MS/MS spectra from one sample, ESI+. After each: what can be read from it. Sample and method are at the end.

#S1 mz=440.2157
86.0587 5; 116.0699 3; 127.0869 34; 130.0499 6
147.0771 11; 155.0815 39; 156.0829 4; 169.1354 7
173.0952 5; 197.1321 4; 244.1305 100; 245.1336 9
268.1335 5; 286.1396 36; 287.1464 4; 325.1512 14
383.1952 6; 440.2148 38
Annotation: Fragments with one fitting formula: 169.1354 C9H17N2O+, 130.0499 C5H8NO3+. Formula candidates: C20H26N9O3+ (score 0.18, explains 97%). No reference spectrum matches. RT 0.5 min.

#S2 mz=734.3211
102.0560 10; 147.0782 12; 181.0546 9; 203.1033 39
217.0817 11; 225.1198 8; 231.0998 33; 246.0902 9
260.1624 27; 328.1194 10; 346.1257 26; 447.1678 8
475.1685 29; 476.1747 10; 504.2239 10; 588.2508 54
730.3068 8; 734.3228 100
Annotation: Likely formula C29H47N7O15 ([M+H]+, ion C29H48N7O15+). A better scan would help confirm this. Estimated probability 0.86. RT 1.1 min.
Peak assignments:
- 102.0560 C4H8NO2+
- 217.0817 C8H13N2O5+
- 225.1198 C6H17N4O5+
- 734.3228 precursor

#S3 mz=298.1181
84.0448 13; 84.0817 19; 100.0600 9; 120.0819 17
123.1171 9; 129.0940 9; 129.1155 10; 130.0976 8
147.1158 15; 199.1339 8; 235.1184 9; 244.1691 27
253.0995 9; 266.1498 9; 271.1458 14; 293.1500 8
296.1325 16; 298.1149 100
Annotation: Tentative composition C14H17N3NaO3+. Another ion of the same compound would help confirm this. RT 1.2 min.

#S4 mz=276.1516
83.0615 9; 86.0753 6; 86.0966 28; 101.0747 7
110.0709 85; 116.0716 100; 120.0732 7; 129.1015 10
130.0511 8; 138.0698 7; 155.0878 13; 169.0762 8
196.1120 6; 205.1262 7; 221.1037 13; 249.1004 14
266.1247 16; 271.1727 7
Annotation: Fragments with one fitting formula: 86.0966 C5H12N+, 83.0615 C4H7N2+. Commonly read as 86.0966 (leucine or isoleucine immonium), though other structures fit. No confident formula. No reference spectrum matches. RT 1.4 min.

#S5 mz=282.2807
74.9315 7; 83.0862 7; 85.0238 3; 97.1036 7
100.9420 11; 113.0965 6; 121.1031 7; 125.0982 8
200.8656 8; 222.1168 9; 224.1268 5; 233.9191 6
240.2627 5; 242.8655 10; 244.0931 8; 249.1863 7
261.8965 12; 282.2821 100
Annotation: Tentative composition C18H36NO+. A better scan would help confirm this. RT 7.5 min.

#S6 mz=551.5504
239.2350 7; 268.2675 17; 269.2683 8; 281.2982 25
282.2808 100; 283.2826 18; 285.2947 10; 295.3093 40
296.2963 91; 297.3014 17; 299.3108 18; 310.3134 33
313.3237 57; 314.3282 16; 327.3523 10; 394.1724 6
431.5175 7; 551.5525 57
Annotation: [M+H]+ of C35H70N2O2; a weak lead is N-[2-(hexadecanoylamino)ethyl]heptadecanamide, CCCCCCCCCCCCCCCCC(=O)NCCNC(=O)CCCCCCCCCCCCCCC or something close to it. Estimated probability 0.54. RT 8.7 min.
Peak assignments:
- 281.2982 C18H37N2+
- 282.2808 C18H36NO+
- 296.2963 C19H38NO+
- 310.3134 C20H40NO+
- 313.3237 C19H41N2O+
- 551.5525 precursor
Candidates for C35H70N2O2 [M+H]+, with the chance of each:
- N-[2-(hexadecanoylamino)ethyl]heptadecanamide, CCCCCCCCCCCCCCCCC(=O)NCCNC(=O)CCCCCCCCCCCCCCC (54%)
- N-[3-(hexadecanoylamino)propyl]hexadecanamide, CCCCCCCCCCCCCCCC(=O)NCCCNC(=O)CCCCCCCCCCCCCCC (8%)
- something else (38%)

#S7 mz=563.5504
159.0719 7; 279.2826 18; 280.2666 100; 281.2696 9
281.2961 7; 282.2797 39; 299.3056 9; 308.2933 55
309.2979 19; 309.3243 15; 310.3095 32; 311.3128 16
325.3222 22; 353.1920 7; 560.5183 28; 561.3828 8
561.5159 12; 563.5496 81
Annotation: Tentative composition C36H71N2O2+. Estimated probability 0.72. RT 8.9 min.
Peak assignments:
- 279.2826 C18H35N2+
- 280.2666 C18H34NO+
- 281.2961 C18H37N2+
- 282.2797 C18H36NO+
- 299.3056 C18H39N2O+
- 310.3095 C20H40NO+
- 325.3222 C20H41N2O+
- 563.5496 precursor
Candidates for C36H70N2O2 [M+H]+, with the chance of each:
- N-[2-(hexadecanoylamino)ethyl]octadec-9-enamide, CCCCCCCCC=CCCCCCCCC(=O)NCCNC(=O)CCCCCCCCCCCCCCC (20%)
- something else (80%)

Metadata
Source given for the study: Homo sapiens
Acquired on: maXis
Sample: strain: Lactobacillus crispatus EX849587VC01; method: C18 reverse phase, positive ESI, maXis Impact HD; setting: aerobic; material: culture supernatant; medium: brain heart infusion broth; extract: SPE, 100% methanol elution
Data set: HMP cultures full set
MassIVE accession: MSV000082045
